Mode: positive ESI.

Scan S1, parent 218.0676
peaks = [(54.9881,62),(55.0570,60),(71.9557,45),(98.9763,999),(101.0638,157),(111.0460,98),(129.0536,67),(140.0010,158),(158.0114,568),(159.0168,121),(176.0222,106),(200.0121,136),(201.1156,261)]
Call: Probably not a sample metabolite as such: calcium adduct ion, CaC5H17NO4Na+. Retention time: 3.1 min.

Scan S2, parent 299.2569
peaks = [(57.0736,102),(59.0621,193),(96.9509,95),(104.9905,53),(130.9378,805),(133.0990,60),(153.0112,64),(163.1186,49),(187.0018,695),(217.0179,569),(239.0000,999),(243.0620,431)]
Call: Ion formula probably C18H35O3+. Some main peaks are unassigned, so the spectrum may be mixed. Retention time: 3.1 min.

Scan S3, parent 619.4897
peaks = [(195.0362,5),(337.2392,5,"C20H33O4+"),(339.2517,102),(341.2004,6),(617.4869,6),(619.4896,999,"C36H68NaO6+ precursor")]
Call: Ion formula probably C36H68NaO6+. Retention time: 3.4 min.

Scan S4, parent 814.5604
peaks = [(125.0001,6,"C2H6O4P+"),(184.0724,135,"C9H12O4+•"),(673.1678,8),(714.4390,7,"C37H65NO10P+ (C7H16 lost)"),(714.4716,26,"C38H69NO9P+ (C6H12O lost)"),(754.3430,6),(796.4802,6),(796.5355,102),(814.5551,999,"C44H81NO10P+ precursor")]
Call: Likely formula C44H80NO10P ([M+H]+, ion C44H81NO10P+). Likely class: Glycerophospholipids. Retention time: 4.0 min.

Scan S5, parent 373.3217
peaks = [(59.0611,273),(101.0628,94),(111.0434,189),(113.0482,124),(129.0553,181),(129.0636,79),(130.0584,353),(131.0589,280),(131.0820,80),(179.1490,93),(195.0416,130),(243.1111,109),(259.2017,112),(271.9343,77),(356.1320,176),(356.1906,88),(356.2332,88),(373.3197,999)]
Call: Composition C22H43O4+; not identified further. The selected precursor is its M+2 isotope peak. Retention time: 4.3 min.

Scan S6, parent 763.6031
peaks = [(180.1165,62),(393.2958,999,"C22H42NaO4+"),(701.4073,61),(703.3522,153),(703.4047,123)]
Call: [2M+Na]+ of C22H42O4; best candidate, uncertain: Di(2-ethylhexyl) adipate, CCCCC(CC)COC(=O)CCCCC(=O)OCC(CC)CCCC. Likely class: Fatty Acyls. Another ion of the same compound would help confirm this. Retention time: 4.3 min.

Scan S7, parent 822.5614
peaks = [(184.0726,263,"C5H15NO4P+"),(804.5508,991,"C46H79NO8P+ (H2O lost)"),(822.5601,999,"C46H81NO9P+ precursor")]
Call: Likely the lipid PC 38:6;O (C46H80NO9P, [M+H]+). Retention time: 4.5 min.

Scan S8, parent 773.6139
peaks = [(153.0654,65,"C7H9N2O2+"),(153.1392,80,"C9H17N2+"),(184.0735,291,"C5H15NO4P+"),(191.1434,247,"C13H19O+"),(219.1759,480,"C15H23O+"),(621.2968,133),(621.3422,21),(622.3170,21),(643.3126,43),(755.5270,76),(756.4959,65),(773.6138,999,"C43H86N2O7P+ precursor")]
Call: Tentatively the lipid SM 38:2;O3 (C43H85N2O7P, [M+H]+). Retention time: 4.8 min.

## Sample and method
Source: Homo sapiens
Study design: Fasted plasma from bipolar disorder patients and healthy controls was profiled by lipidomics after a 7-day diet journaling period. The aim is to find differences in lipid concentrations between bipolar and control subjects while correcting for diet, age, gender and medication.
Sample: clinical group: bipolar disorder (type I); material: fasted plasma; method: positive mode QTOF
Dataset: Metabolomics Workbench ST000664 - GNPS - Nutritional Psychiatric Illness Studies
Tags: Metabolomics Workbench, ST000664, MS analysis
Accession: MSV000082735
